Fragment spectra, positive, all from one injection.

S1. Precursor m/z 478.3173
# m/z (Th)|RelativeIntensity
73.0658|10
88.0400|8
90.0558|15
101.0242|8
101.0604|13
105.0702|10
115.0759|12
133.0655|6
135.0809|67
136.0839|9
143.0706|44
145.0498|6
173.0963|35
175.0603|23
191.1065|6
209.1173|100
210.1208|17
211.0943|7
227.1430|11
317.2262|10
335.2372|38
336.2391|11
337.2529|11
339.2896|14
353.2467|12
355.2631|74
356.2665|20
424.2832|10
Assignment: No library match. Ranked ion formulas (unconfirmed): C27H44NO6+ (84% of fragment height). By mass alone: 135.0809 C9H11O+, 101.0604 C5H9O2+, 90.0558 C3H8NO2+. Elutes at 415 s.

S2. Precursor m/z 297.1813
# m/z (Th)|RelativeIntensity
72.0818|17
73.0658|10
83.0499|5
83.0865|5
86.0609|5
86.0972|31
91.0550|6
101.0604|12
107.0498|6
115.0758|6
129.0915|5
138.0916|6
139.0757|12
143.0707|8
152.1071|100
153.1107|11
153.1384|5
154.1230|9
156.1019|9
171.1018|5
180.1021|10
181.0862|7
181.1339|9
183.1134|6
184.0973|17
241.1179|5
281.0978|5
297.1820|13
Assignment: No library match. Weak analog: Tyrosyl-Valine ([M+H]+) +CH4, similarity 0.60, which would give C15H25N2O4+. Ranked ion formulas (unconfirmed): C15H25N2O4+ (85% of fragment height). By mass alone: 154.1230 C9H16NO+, 101.0604 C5H9O2+, 86.0972 C5H12N+. Commonly read as 86.0972 (leucine or isoleucine immonium), though other structures fit. Elutes at 416 s.

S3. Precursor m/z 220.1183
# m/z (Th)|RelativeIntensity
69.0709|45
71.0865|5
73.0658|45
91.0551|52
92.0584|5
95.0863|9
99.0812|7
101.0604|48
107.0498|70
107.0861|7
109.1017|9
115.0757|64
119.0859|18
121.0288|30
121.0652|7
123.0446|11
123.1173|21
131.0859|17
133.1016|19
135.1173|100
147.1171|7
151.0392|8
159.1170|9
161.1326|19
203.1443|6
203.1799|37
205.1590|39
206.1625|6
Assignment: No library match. No confident formula. By mass alone: 115.0757 C6H11O2+, 101.0604 C5H9O2+, 99.0812 C6H11O+. Elutes at 417 s.

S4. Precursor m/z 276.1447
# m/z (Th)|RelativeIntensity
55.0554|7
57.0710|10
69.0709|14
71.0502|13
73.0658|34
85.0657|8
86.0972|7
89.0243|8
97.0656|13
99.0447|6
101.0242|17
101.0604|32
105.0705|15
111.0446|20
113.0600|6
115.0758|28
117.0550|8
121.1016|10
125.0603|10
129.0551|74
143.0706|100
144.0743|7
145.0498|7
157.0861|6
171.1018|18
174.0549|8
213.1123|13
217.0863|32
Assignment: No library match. No confident formula. Neutral losses: C8H13NO5 to 73.0658. By mass alone: 129.0551 C6H9O3+, 115.0758 C6H11O2+, 101.0604 C5H9O2+. Elutes at 418 s.

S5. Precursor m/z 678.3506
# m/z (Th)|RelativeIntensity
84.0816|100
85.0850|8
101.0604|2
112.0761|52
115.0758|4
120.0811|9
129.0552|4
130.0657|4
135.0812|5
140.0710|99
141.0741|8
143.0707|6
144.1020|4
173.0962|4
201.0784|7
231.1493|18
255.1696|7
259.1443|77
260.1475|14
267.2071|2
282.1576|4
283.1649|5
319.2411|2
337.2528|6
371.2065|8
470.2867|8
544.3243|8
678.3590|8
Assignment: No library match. No confident formula. By mass alone: 140.0710 C7H10NO2+, 112.0761 C6H10NO+, 84.0816 C5H10N+. Commonly read as 84.0816 (lysine or pipecolate immonium), though other structures fit. Elutes at 415 s.

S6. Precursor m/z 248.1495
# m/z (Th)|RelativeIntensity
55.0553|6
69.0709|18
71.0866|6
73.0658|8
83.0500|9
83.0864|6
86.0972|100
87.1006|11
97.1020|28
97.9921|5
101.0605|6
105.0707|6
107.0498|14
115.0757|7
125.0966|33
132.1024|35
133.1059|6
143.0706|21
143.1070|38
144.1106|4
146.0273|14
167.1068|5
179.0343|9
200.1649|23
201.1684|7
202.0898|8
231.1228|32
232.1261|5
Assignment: Fragment formulas: 231.1228 C11H19O5+, 143.1070 C8H15O2+, 132.1024 C6H14NO2+, 125.0966 C8H13O+, 97.1020 C7H13+, 86.0972 C5H12N+. C11H22NO5+; most likely C11H21NO5 as [M+H]+. No structure assigned. Likely class: Carboxylic acids and derivatives. Elutes at 417 s.

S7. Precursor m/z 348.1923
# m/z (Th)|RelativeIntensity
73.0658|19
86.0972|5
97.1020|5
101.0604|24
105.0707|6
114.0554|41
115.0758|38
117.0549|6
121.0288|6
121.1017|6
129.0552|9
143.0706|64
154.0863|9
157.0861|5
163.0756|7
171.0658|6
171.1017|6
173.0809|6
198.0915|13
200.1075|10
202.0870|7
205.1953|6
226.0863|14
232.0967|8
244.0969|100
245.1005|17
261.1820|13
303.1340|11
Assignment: Best ion formula, uncertain: C18H26N3O4+. This ion alone may not settle the call. Elutes at 413 s.

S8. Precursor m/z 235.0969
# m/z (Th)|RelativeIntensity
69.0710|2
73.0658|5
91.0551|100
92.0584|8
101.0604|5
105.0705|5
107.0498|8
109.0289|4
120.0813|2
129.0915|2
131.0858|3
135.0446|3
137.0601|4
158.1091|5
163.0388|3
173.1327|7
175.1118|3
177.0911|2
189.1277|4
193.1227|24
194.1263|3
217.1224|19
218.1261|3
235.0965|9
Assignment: C13H15O4+; most likely C13H14O4 as [M+H]+. No structure assigned. A better scan would help confirm this. Elutes at 414 s.

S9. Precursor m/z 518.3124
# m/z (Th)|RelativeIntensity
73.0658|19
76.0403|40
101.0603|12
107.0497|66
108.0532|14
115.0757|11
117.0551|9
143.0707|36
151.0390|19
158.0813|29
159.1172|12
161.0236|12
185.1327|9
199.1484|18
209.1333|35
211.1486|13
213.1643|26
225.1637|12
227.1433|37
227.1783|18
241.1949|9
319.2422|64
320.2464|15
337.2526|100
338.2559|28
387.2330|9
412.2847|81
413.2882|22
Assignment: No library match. No confident formula. By mass alone: 159.1172 C12H15+, 107.0497 C7H7O+, 76.0403 C2H6NO2+. Elutes at 418 s.

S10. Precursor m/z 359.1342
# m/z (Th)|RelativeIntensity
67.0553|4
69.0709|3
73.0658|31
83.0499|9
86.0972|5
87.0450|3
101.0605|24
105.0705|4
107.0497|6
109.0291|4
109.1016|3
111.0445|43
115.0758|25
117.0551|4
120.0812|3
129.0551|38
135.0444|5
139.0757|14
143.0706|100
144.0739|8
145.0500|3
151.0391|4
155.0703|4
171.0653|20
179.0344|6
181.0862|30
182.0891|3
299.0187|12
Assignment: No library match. Ranked ion formulas (unconfirmed): C16H23O9+ (82% of fragment height); C17H19N4O5+ (85% of fragment height). Top candidate: [M+H]+ of C16H22O9. If C16H23O9+: fragments: 181.0862 C10H13O3+, 129.0551 C6H9O3+, 111.0445 C6H7O2+, 73.0658 C4H9O+. Elutes at 416 s.

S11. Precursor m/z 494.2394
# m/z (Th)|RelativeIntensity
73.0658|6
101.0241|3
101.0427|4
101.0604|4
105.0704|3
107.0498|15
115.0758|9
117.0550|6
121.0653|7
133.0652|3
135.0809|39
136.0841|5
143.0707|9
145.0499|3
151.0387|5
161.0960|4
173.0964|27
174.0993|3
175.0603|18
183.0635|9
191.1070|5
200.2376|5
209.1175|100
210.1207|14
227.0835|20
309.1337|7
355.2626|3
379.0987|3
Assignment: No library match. No confident formula. By mass alone: 135.0809 C9H11O+, 115.0758 C6H11O2+, 107.0498 C7H7O+. Elutes at 415 s.

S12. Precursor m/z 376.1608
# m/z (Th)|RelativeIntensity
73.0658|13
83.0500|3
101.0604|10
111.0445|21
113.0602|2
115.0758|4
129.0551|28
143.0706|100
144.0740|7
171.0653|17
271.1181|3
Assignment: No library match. Ranked ion formulas (unconfirmed): C16H26NO9+ (76% of fragment height). Top candidate: [M+NH4]+ of C16H22O9. If C16H26NO9+: fragments: 171.0653 C8H11O4+, 129.0551 C6H9O3+, 111.0445 C6H7O2+, 73.0658 C4H9O+. Elutes at 415 s.

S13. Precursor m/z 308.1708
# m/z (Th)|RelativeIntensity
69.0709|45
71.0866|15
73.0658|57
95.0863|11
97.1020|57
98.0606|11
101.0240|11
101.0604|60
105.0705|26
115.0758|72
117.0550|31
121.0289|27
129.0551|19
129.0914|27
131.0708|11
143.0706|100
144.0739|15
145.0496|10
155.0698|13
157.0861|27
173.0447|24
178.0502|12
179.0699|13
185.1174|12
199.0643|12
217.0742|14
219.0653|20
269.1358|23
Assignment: Best ion formula, uncertain: C13H26NO7+. This ion alone may not settle the call. Elutes at 414 s.

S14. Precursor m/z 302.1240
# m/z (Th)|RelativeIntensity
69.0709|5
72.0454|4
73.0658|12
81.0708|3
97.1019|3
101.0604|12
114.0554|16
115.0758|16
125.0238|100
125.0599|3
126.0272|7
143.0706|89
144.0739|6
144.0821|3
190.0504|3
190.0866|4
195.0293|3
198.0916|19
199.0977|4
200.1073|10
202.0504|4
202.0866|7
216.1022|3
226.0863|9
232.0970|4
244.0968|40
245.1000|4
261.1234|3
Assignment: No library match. No confident formula. By mass alone: 125.0238 C6H5O3+, 115.0758 C6H11O2+, 114.0554 C5H8NO2+. Elutes at 416 s.

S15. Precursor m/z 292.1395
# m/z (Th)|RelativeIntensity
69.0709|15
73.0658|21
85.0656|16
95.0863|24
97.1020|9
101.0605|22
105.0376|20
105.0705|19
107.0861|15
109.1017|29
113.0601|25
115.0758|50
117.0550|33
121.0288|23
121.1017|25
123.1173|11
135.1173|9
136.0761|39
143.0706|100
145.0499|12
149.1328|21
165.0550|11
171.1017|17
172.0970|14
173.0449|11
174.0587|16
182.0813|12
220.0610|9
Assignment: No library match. Ranked ion formulas (unconfirmed): C12H22NO7+ (83% of fragment height). If C12H22NO7+: fragment formulas: 121.1017 C9H13+, 117.0550 C5H9O3+, 115.0758 C6H11O2+, 113.0601 C6H9O2+, 109.1017 C8H13+, 95.0863 C7H11+. Elutes at 414 s.

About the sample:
Organism or sample type: Fusarium fujikuroi
Instrument: Q Exactive
Medium: high-nitrogen ICI medium (60 mM NH4NO3)
Treatment: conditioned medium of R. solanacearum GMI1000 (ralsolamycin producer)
Material: culture extract
Project: Fusarium
Repository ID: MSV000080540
